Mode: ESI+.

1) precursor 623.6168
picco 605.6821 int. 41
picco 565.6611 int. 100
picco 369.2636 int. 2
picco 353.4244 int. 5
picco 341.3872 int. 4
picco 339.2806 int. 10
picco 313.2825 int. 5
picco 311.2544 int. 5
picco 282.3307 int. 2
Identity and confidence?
Reads as inorganic or metal-containing ion. This scan alone may not settle the call. Estimated probability 0.78. Elutes at 59.9 min.

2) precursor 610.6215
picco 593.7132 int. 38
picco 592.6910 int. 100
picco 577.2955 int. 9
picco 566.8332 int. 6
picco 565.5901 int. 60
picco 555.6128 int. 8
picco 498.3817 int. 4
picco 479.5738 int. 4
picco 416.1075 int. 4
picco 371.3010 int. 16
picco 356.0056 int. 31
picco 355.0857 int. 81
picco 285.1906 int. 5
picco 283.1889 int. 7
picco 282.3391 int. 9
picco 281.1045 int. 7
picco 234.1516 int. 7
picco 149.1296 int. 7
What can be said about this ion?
Reads as siloxane background ion. This scan alone may not settle the call. Estimated probability 0.93. Elutes at 59.9 min.

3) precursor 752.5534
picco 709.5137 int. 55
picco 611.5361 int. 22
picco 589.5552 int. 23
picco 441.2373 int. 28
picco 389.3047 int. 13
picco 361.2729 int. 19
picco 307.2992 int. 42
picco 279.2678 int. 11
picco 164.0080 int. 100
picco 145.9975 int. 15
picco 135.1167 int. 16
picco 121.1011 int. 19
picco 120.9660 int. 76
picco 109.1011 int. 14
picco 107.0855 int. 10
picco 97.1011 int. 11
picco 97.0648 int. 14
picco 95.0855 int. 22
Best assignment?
Ion formula probably C43H79NO7P+. This scan alone may not settle the call. Estimated probability 0.59. Elutes at 59.9 min.
Peak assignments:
- 95.0855 C7H11+
- 97.0648 C6H9O+
- 97.1011 C7H13+
- 107.0855 C8H11+
- 109.1011 C8H13+
- 121.1011 C9H13+
- 135.1167 C10H15+
- 279.2678 C19H35O+
- 307.2992 C21H39O+
- 361.2729 C23H37O3+
- 389.3047 C25H41O3+
- 441.2373 C23H38O6P+
- 589.5552 C39H73O3+
- 611.5361 C41H71O3+
- 709.5137 C41H74O7P+ (loss of C2H5N)

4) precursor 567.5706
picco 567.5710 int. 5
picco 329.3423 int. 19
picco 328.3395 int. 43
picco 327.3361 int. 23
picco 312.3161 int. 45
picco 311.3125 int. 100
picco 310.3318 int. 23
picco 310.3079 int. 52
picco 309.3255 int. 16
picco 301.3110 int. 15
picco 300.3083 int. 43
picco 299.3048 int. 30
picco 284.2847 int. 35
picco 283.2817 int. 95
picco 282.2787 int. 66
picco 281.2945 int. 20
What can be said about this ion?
Composition C36H73N2O2+; not identified further. The selected precursor is its M+2 isotope peak. Elutes at 59.9 min.

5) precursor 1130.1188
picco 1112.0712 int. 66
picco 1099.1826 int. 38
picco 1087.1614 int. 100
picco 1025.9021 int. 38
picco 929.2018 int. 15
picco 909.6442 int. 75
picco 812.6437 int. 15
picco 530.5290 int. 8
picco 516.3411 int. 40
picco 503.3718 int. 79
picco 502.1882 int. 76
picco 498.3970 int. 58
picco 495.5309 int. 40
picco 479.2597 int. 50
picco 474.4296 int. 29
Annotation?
Composition C72H145N4O4+; not identified further. Another ion of the same compound would help confirm this. Some main peaks are unassigned, so the spectrum may be mixed. Elutes at 60.0 min.

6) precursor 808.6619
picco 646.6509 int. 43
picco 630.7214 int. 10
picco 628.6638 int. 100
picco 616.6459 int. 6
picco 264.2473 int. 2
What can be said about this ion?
Composition C48H90NO8+; not identified further. This scan alone may not settle the call. Elutes at 60.0 min.

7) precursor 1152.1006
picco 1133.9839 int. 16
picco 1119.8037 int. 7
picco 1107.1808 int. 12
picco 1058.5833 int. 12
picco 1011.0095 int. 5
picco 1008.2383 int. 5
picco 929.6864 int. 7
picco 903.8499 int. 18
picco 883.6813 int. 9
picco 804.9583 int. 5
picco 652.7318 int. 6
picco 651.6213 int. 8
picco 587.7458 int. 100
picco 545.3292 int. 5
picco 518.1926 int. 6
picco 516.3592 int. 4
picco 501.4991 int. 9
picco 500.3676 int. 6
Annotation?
Composition C72H144N4NaO4+; not identified further. Another ion of the same compound would help confirm this. Some main peaks are unassigned, so the spectrum may be mixed. Elutes at 60.0 min.

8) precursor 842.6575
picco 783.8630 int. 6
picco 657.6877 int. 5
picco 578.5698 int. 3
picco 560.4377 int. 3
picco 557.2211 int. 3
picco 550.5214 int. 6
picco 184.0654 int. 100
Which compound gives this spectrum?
Composition C48H93NO8P+; not identified further. This scan alone may not settle the call. Elutes at 60.0 min.

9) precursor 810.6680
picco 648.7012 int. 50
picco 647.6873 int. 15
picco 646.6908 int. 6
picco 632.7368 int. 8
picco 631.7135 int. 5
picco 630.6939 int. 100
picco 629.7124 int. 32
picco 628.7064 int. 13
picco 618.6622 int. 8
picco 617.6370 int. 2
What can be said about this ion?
Ion formula probably C48H90NO8+. The selected precursor is its M+2 isotope peak. Elutes at 60.2 min.

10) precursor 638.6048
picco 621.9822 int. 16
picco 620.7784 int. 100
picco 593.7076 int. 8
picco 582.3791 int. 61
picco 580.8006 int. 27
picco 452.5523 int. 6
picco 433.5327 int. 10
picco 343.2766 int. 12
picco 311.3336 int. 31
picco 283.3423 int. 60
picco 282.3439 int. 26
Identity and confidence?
Ion formula probably C40H80NO4+. This scan alone may not settle the call. Some main peaks are unassigned, so the spectrum may be mixed. Elutes at 60.3 min.

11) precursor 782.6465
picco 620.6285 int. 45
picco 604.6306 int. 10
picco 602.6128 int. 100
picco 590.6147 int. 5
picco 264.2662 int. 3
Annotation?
Composition C46H88NO8+; not identified further. This scan alone may not settle the call. Elutes at 60.3 min.

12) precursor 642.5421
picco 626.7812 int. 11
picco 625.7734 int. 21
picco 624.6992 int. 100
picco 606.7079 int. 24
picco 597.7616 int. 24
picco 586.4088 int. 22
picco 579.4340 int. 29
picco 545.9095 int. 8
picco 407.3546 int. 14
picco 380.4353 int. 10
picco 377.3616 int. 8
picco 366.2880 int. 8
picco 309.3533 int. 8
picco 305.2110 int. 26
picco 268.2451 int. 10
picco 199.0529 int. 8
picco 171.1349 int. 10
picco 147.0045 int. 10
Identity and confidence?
Ion formula probably C41H72NO4+. Elutes at 60.4 min.

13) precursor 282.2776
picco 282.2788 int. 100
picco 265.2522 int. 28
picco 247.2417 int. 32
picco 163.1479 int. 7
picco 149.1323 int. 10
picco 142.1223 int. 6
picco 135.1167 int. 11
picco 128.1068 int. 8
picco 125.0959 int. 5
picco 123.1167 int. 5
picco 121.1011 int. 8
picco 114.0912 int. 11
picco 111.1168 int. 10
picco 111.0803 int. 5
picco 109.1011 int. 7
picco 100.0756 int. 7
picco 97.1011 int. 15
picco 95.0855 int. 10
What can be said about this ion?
A weak lead: FA 18:1 amide, C18H35NO, [M+H]+. Estimated probability 0.53. Elutes at 60.4 min.
Peak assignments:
- 95.0855 C7H11+
- 97.1011 C7H13+
- 100.0756 C5H10NO+
- 109.1011 C8H13+
- 111.0803 C7H11O+
- 111.1168 C8H15+
- 114.0912 C6H12NO+
- 121.1011 C9H13+
- 123.1167 C9H15+
- 125.0959 C8H13O+
- 128.1068 C7H14NO+
- 135.1167 C10H15+
- 142.1223 C8H16NO+
- 149.1323 C11H17+
- 247.2417 C18H31+ (loss of H2O + NH3)
- 265.2522 C18H33O+ (loss of NH3)
- 282.2788 C18H36NO+ precursor

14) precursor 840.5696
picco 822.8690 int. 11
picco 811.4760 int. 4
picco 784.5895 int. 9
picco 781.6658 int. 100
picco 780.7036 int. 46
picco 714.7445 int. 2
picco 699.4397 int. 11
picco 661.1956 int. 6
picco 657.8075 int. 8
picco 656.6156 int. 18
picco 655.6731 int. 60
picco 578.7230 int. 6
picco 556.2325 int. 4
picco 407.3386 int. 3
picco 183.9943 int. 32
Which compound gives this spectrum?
Ion formula probably C46H83NO10P+. This scan alone may not settle the call. Elutes at 60.4 min.

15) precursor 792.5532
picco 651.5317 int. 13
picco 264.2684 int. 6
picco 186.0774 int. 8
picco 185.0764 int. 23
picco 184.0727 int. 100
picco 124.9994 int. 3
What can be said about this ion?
Ion formula probably C45H79NO8P+. This scan alone may not settle the call. Estimated probability 0.78. Elutes at 60.5 min.
Peak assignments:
- 184.0727 C5H15NO4P+
- 264.2684 C18H34N+

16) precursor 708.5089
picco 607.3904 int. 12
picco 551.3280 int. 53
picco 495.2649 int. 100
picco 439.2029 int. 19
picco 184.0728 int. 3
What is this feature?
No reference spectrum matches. Formula candidates: C44H71NO4P+ (100% of fragment height). Elutes at 60.5 min.

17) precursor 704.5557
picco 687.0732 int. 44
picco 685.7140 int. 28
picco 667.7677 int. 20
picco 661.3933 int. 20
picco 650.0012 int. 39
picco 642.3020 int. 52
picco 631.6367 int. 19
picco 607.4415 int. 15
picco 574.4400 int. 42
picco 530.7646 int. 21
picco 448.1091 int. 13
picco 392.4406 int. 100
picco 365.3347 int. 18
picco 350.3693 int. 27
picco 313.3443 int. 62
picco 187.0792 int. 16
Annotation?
Ion formula probably C39H79NO7P+. This scan alone may not settle the call. Elutes at 60.5 min.

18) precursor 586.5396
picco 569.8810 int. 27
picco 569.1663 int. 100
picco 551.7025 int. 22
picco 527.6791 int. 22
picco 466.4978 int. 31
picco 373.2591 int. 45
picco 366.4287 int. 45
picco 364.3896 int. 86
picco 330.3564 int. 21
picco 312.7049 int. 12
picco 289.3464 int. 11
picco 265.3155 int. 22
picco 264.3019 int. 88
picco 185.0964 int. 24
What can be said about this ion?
Composition C35H72NO5+; not identified further. This scan alone may not settle the call. Elutes at 60.6 min.

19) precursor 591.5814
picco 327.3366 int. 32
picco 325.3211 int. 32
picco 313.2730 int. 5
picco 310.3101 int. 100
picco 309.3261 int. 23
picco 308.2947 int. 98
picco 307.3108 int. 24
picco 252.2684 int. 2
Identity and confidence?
Tentatively N-[2-[[(Z)-octadec-9-enoyl]amino]ethyl]octadecanamide, CCCCCCCCC=CCCCCCCCC(=O)NCCNC(=O)CCCCCCCCCCCCCCCCC or a related isomer (C38H74N2O2, [M+H]+). Likely class: Fatty Acyls. Estimated probability 0.64. Elutes at 60.6 min.
Candidates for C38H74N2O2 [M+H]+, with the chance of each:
- N-[2-[[(Z)-octadec-9-enoyl]amino]ethyl]octadecanamide, CCCCCCCCC=CCCCCCCCC(=O)NCCNC(=O)CCCCCCCCCCCCCCCCC 64%
- not listed 36%
Peak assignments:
- 307.3108 C20H39N2+
- 308.2947 C20H38NO+
- 309.3261 C20H41N2+
- 310.3101 C20H40NO+
- 325.3211 C20H41N2O+
- 327.3366 C20H43N2O+

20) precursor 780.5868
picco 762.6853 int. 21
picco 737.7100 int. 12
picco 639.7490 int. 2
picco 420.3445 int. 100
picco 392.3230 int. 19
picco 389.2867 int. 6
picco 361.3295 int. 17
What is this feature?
Ion formula probably C45H83NO7P+. Elutes at 60.6 min.

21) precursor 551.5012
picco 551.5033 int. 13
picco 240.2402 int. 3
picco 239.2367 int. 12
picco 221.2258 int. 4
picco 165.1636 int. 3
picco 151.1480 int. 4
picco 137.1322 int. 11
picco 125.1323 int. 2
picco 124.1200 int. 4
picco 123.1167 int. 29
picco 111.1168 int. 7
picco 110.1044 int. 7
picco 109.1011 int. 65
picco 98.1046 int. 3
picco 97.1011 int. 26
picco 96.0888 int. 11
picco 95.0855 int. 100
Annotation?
Composition C35H67O4+; not identified further. Estimated probability 1.00. Elutes at 60.7 min.
Peak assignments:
- 95.0855 C7H11+
- 97.1011 C7H13+
- 109.1011 C8H13+
- 111.1168 C8H15+
- 123.1167 C9H15+
- 137.1322 C10H17+
- 151.1480 C11H19+
- 239.2367 C16H31O+
- 551.5033 C35H67O4+ precursor

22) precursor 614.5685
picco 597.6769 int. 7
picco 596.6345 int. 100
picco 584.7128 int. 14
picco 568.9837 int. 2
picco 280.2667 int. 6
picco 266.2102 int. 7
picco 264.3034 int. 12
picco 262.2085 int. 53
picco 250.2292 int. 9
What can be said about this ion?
Ion formula probably C37H76NO5+. This scan alone may not settle the call. Elutes at 60.7 min.

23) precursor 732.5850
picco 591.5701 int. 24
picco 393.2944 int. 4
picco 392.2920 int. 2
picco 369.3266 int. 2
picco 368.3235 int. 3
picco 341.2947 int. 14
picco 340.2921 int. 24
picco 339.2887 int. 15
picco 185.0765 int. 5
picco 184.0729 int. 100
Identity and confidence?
Ion formula probably C41H83NO7P+. Likely class: Glycerophospholipids. Estimated probability 0.81. Elutes at 60.7 min.
Peak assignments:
- 184.0729 C5H15NO4P+
- 339.2887 C21H39O3+
- 591.5701 C39H75O3+

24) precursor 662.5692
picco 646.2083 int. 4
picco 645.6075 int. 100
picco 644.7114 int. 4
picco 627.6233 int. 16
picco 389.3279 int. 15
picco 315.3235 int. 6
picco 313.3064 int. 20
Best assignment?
Composition C41H76NO5+; not identified further. This scan alone may not settle the call. Some main peaks are unassigned, so the spectrum may be mixed. Elutes at 60.7 min.

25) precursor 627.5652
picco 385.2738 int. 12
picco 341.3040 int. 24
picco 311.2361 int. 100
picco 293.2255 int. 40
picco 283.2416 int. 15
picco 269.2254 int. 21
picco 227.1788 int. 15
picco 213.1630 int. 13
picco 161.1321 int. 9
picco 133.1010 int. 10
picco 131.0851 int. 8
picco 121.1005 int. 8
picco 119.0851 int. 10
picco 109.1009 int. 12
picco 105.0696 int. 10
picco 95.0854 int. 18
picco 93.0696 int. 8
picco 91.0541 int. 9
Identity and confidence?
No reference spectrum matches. Formula candidates: C37H75N2O5+ (96% of fragment height). Low-mass fragments fit 161.1321 C12H17+, 133.1010 C10H13+, 131.0851 C10H11+, 121.1005 C9H13+, 119.0851 C9H11+, 109.1009 C8H13+, 105.0696 C8H9+, 95.0854 C7H11+, 93.0696 C7H9+, 91.0541 C7H7+. Elutes at 60.7 min.

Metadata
Sample origin: Mus musculus
Mass spectrometer: LTQ Orbitrap Velos
Material: brain cortex
Extract: MPLEx chloroform/methanol, lipid phase
Strain: C57BL/6J
Time: 2 days
Method: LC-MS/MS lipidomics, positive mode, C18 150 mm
Treatment: wild-type West Nile virus
Title: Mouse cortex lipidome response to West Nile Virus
Tags: omics, lipidomics, WNV
Accession: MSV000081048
